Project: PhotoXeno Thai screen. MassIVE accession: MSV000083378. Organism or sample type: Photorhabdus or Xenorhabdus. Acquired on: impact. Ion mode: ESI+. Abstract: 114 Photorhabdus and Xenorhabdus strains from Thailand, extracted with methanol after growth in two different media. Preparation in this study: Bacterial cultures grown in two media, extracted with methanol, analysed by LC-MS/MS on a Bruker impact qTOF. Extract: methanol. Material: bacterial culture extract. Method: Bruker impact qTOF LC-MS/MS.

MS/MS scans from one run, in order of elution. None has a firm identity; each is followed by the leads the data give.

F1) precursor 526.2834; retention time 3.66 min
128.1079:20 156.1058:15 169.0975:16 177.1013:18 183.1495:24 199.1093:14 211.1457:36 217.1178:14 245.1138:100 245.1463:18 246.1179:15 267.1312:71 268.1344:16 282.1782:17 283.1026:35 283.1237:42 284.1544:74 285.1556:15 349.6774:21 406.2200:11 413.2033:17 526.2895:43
Assigned ions: 284.1544 C8H22N5O6+, 283.1026 C11H15N4O5+, 245.1463 C11H21N2O4+, 211.1457 C16H19+, 183.1495 C10H19N2O+, 128.1079 C7H14NO+. C24H40N5O8+; most likely C24H39N5O8 as [M+H]+. No structure assigned. Class: Polypeptides. Confidence 0.88.

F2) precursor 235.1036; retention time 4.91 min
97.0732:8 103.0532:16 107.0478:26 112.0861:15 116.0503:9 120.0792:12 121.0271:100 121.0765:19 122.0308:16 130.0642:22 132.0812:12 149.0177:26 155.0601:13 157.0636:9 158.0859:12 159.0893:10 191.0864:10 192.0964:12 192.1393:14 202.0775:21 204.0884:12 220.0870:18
Mass differences fit HNCO to 192.0964. No formula scored well. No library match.

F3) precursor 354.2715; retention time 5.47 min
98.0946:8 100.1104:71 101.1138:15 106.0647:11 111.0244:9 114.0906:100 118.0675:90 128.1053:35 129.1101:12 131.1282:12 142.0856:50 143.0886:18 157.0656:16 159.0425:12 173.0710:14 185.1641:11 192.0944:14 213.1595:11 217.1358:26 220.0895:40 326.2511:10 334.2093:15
Low-mass fragments fit 131.1282 C5H15N4+, 100.1104 C6H14N+, 98.0946 C6H12N+. No formula scored well. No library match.

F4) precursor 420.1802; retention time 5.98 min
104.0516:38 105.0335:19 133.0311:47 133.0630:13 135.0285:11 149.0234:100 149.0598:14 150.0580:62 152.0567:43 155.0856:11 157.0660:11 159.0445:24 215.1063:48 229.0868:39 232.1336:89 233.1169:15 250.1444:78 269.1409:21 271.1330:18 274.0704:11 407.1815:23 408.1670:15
No formula scored well. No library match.

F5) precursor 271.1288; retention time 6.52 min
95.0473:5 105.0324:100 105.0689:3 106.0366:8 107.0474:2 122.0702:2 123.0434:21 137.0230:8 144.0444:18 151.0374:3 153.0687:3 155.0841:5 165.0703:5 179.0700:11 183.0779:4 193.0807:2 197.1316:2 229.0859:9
Fragments: 179.0700 C10H11O3+, 165.0703 C13H9+, 137.0230 C7H5O3+, 123.0434 C7H7O2+. Best ion formula, uncertain: C15H20NaO3+. Confidence 0.51.

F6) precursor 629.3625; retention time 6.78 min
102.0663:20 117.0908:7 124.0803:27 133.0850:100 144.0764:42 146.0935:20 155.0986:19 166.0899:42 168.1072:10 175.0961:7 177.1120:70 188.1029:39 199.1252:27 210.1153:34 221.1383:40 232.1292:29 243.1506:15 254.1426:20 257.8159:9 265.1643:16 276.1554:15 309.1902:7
Ranked ion formulas (unconfirmed): C29H58O12P+, score 0.27. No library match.

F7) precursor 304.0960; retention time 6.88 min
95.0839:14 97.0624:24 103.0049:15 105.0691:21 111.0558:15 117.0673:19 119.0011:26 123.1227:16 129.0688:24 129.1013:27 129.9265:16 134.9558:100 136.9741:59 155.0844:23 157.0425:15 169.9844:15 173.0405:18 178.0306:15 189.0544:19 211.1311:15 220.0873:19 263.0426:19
Low-mass fragments fit 111.0558 C5H7N2O+. No formula scored well. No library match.

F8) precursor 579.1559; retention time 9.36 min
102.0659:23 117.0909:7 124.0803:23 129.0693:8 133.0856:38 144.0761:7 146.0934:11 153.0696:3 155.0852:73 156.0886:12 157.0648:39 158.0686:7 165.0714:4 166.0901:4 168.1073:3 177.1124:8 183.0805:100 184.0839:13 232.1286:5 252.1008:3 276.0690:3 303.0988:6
Fragment formulas: 157.0648 C11H9O+, 155.0852 C12H11+, 129.0693 C10H9+. Best ion formula, uncertain: C30H31N2O6S2+. Confidence 0.63.

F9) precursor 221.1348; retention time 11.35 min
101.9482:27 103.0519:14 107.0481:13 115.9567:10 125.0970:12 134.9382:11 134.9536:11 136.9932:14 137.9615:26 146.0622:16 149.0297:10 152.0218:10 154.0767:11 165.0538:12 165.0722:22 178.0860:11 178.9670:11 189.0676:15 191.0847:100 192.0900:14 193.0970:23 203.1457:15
Mass differences fit C4H8 to 165.0722. No formula scored well. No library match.
